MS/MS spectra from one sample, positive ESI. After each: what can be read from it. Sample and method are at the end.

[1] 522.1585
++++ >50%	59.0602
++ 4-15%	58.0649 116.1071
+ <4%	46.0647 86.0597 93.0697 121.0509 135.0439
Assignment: Low-mass fragments fit 116.1071 C6H14NO+, 59.0602 C2H7N2+, 58.0649 C3H8N+. RT = 337 s

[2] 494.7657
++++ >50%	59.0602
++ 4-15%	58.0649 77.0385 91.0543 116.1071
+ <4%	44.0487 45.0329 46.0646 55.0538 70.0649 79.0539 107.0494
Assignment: Low-mass fragments fit 91.0543 C7H7+, 77.0385 C6H5+, 59.0602 C2H7N2+, 58.0649 C3H8N+. RT = 337 s

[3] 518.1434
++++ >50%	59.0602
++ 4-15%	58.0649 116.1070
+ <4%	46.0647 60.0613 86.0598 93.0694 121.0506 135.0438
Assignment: Low-mass fragments fit 116.1070 C6H14NO+, 59.0602 C2H7N2+, 58.0649 C3H8N+. RT = 337 s

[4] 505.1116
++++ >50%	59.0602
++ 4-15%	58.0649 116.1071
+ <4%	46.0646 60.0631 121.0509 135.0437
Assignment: Low-mass fragments fit 116.1071 C6H14NO+, 59.0602 C2H7N2+, 58.0649 C3H8N+. RT = 338 s

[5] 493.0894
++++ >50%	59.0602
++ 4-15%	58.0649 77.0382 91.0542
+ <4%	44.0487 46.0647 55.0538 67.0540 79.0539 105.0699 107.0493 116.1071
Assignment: Low-mass fragments fit 77.0382 C6H5+, 59.0602 C2H7N2+, 58.0649 C3H8N+. RT = 338 s

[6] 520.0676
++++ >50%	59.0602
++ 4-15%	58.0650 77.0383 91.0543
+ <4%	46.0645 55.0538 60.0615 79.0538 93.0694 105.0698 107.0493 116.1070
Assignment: Low-mass fragments fit 91.0543 C7H7+, 77.0383 C6H5+, 59.0602 C2H7N2+, 58.0650 C3H8N+. Candidate ion formulas, none certain: C17H18N3O16+ 0.10. RT = 339 s

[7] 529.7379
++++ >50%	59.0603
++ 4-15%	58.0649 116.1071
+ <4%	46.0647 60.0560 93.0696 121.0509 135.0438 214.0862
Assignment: Low-mass fragments fit 116.1071 C6H14NO+, 59.0603 C2H7N2+, 58.0649 C3H8N+. RT = 340 s

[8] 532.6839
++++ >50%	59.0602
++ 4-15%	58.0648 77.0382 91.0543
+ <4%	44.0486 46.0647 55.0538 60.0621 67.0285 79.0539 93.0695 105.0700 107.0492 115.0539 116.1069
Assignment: Low-mass fragments fit 91.0543 C7H7+, 77.0382 C6H5+, 59.0602 C2H7N2+, 58.0648 C3H8N+. RT = 340 s

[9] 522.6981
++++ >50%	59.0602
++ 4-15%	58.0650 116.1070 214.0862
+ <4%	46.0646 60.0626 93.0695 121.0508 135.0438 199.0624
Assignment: Low-mass fragments fit 116.1070 C6H14NO+, 59.0602 C2H7N2+, 58.0650 C3H8N+. RT = 340 s

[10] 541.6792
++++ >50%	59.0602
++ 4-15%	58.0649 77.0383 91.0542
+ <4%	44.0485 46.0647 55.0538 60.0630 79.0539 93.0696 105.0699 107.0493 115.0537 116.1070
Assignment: Low-mass fragments fit 91.0542 C7H7+, 77.0383 C6H5+, 59.0602 C2H7N2+, 58.0649 C3H8N+. RT = 341 s

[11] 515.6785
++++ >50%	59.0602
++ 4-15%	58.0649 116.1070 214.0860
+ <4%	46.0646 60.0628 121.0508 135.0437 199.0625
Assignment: Low-mass fragments fit 116.1070 C6H14NO+, 59.0602 C2H7N2+, 58.0649 C3H8N+. RT = 341 s

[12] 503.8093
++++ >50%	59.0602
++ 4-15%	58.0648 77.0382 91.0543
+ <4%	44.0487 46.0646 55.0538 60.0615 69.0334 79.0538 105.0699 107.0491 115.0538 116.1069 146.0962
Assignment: Low-mass fragments fit 91.0543 C7H7+, 77.0382 C6H5+, 59.0602 C2H7N2+, 58.0648 C3H8N+. RT = 341 s

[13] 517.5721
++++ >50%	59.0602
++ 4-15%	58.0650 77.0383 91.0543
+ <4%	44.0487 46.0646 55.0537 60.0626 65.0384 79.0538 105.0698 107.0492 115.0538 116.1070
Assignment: Low-mass fragments fit 91.0543 C7H7+, 77.0383 C6H5+, 59.0602 C2H7N2+, 58.0650 C3H8N+. RT = 342 s

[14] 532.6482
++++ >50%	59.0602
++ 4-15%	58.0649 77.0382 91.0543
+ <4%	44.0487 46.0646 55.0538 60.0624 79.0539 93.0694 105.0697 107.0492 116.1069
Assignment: Low-mass fragments fit 91.0543 C7H7+, 77.0382 C6H5+, 59.0602 C2H7N2+, 58.0649 C3H8N+. RT = 343 s

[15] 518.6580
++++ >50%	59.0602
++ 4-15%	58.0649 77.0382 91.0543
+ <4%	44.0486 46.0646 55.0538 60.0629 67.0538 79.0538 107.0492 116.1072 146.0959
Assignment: Low-mass fragments fit 91.0543 C7H7+, 77.0382 C6H5+, 59.0602 C2H7N2+, 58.0649 C3H8N+. RT = 344 s

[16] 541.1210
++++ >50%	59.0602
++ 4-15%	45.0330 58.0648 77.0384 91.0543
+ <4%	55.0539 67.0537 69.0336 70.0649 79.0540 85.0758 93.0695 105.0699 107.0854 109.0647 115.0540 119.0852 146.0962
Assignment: Low-mass fragments fit 91.0543 C7H7+, 77.0384 C6H5+, 59.0602 C2H7N2+. RT = 383 s

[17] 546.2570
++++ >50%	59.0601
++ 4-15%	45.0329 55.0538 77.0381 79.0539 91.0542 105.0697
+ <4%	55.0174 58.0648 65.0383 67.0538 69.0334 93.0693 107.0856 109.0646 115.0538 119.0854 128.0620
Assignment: Low-mass fragments fit 91.0542 C7H7+, 59.0601 C2H7N2+. RT = 426 s

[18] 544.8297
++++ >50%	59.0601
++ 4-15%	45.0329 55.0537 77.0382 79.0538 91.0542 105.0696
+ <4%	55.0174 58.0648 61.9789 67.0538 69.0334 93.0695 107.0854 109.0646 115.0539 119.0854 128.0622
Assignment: Low-mass fragments fit 105.0696 C8H9+, 91.0542 C7H7+, 59.0601 C2H7N2+. RT = 427 s

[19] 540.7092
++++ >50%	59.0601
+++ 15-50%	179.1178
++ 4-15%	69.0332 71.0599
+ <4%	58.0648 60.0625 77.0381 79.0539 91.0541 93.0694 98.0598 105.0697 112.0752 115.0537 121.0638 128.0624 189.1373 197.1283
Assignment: Low-mass fragments fit 69.0332 C4H5O+, 59.0601 C2H7N2+. RT = 429 s

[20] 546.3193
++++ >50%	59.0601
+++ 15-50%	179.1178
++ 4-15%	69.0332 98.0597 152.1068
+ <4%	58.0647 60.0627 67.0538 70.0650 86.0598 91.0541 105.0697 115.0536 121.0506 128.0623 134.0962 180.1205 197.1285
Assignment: Low-mass fragments fit 98.0597 C5H8NO+, 59.0601 C2H7N2+. RT = 431 s

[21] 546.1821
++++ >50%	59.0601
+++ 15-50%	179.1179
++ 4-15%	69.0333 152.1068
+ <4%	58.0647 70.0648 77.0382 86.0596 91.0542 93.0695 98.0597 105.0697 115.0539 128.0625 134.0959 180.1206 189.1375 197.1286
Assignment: Low-mass fragments fit 152.1068 C9H14NO+, 59.0601 C2H7N2+. Candidate ion formulas, none certain: C23H23F3N9O4+ 0.25; C25H27ClF2N7O3+ 0.25; C27H26FN7O3P+ 0.25. RT = 432 s

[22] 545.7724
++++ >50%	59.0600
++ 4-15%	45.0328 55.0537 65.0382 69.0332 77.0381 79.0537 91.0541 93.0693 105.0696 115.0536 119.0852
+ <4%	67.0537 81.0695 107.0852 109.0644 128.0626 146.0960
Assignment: Low-mass fragments fit 105.0696 C8H9+, 91.0541 C7H7+, 65.0382 C5H5+, 59.0600 C2H7N2+. RT = 459 s

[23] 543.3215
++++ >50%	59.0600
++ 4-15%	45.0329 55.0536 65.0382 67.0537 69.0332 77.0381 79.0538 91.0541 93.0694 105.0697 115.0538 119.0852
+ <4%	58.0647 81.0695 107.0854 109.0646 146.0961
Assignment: Low-mass fragments fit 105.0697 C8H9+, 91.0541 C7H7+, 59.0600 C2H7N2+. RT = 460 s

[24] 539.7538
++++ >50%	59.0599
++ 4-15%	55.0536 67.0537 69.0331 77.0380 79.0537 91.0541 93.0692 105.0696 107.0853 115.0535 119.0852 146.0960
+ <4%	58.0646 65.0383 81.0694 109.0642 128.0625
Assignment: Low-mass fragments fit 105.0696 C8H9+, 91.0541 C7H7+. RT = 468 s

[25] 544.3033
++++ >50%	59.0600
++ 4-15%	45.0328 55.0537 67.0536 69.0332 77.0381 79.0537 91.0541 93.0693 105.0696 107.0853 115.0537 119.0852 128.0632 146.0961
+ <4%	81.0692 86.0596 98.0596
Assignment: Low-mass fragments fit 105.0696 C8H9+, 91.0541 C7H7+, 59.0600 C2H7N2+. RT = 470 s

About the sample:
Study organism: Water
Run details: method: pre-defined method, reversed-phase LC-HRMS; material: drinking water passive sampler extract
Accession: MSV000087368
